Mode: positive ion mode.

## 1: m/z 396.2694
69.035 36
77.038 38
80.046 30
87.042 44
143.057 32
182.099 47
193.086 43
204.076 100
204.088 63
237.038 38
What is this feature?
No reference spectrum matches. Formula: undetermined. Fragments with one fitting formula: 87.042 C4H7O2+, 69.035 C4H5O+. RT = 1.6 min

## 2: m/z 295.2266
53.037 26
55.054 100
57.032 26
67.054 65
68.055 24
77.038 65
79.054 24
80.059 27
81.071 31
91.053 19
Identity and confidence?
Likely formula C18H30O3 ([M+H]+, ion C18H31O3+). RT = 1.8 min.
Peak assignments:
53.037 C4H5+
55.054 C4H7+
57.032 C3H5O+
67.054 C5H7+
77.038 C6H5+
79.054 C6H7+
81.071 C6H9+
91.053 C7H7+

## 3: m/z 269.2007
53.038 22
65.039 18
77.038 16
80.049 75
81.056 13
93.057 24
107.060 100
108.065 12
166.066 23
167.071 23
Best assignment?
[M+H]+ of C18H24N2, probably 6PPD, CC(C)CC(C)Nc1ccc(Nc2ccccc2)cc1. Likely class: Organonitrogen compounds. RT = 1.8 min.
Peak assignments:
53.038 C4H5+
65.039 C5H5+
77.038 C6H5+ phenyl
80.049 C5H6N+
107.060 C6H7N2+
Structure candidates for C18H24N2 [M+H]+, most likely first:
0.88 6PPD, CC(C)CC(C)Nc1ccc(Nc2ccccc2)cc1
0.04 4-N-hexan-2-yl-1-N-phenylbenzene-1,4-diamine, CCCCC(C)Nc1ccc(Nc2ccccc2)cc1
0.08 none of these

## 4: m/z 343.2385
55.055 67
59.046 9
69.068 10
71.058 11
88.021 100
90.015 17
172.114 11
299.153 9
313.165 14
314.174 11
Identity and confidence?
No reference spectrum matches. Formula: undetermined. Fragments with one fitting formula: 69.068 C5H9+, 55.055 C4H7+. RT = 1.8 min

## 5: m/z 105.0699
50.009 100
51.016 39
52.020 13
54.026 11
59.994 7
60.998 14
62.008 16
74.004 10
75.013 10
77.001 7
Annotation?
The ion is C8H9+. Some main peaks are unassigned, so the spectrum may be mixed. RT = 1.9 min

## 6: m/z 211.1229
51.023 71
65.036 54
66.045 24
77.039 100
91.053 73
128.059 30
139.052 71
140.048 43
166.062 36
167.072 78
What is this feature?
Likely formula C14H14N2 ([M+H]+, ion C14H15N2+). RT = 1.8 min.
Peak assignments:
51.023 C4H3+
77.039 C6H5+
91.053 C7H7+
140.048 C10H6N+ (loss of C4H9N)
Structure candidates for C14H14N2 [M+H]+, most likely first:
0.07 N,N-diphenylaziridin-1-amine, c1ccc(N(c2ccccc2)N2CC2)cc1
0.05 2-ethenyl-1,1-diphenylhydrazine, C=CNN(c1ccccc1)c1ccccc1
0.88 none of these

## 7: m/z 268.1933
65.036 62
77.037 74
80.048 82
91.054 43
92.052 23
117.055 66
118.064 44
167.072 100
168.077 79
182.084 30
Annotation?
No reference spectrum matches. Formula: undetermined. RT = 1.9 min

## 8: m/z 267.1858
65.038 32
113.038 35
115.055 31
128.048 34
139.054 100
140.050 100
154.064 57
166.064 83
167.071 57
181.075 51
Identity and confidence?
Reads as calcium adduct ion (CaC14H29NO+). RT = 1.7 min

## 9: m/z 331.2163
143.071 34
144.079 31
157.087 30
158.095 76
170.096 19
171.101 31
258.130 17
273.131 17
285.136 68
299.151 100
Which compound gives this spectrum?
Ion formula probably C23H27N2+. This scan alone may not settle the call. Some main peaks are unassigned, so the spectrum may be mixed. RT = 1.7 min

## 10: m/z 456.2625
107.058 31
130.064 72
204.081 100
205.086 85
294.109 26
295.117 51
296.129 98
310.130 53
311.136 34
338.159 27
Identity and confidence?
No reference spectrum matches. Formula: undetermined. RT = 1.6 min

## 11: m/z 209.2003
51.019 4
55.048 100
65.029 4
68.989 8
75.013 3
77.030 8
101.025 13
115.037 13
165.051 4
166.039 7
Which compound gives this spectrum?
The ion is C13H25N2+. This scan alone may not settle the call. Some main peaks are unassigned, so the spectrum may be mixed. RT = 1.5 min

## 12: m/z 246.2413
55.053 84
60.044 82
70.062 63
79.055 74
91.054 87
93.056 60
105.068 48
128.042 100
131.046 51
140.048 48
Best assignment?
The ion is C14H32NO2+. This scan alone may not settle the call. Some main peaks are unassigned, so the spectrum may be mixed. RT = 1.6 min

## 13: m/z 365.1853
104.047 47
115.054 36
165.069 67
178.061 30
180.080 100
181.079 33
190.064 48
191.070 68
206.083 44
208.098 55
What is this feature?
Likely formula C22H24N2O3 ([M+H]+, ion C22H25N2O3+). RT = 1.6 min.
Peak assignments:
115.054 C9H7+
165.069 C13H9+
180.080 C13H10N+
190.064 C14H8N+
191.070 C11H11O3+

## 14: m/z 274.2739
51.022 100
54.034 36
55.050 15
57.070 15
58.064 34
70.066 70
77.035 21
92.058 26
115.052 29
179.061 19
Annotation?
Ion formula probably C16H36NO2+. RT = 1.9 min.
Peak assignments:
51.022 C4H3+
57.070 C4H9+

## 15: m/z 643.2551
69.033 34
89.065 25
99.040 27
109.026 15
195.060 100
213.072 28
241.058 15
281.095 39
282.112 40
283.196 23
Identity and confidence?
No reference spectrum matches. Formula: undetermined. RT = 1.9 min

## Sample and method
Organism: Antarctic bacteria
Instrument: Agilent QTOF
Preparation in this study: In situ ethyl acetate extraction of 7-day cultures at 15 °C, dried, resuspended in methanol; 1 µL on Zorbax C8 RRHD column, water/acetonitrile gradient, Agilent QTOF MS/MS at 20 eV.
Run details: treatment: lipopolysaccharide (LPS); medium: ISP4
Dataset: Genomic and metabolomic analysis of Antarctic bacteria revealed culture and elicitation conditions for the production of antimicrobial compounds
Tags: Metabolome, Antarctic, Bacteria
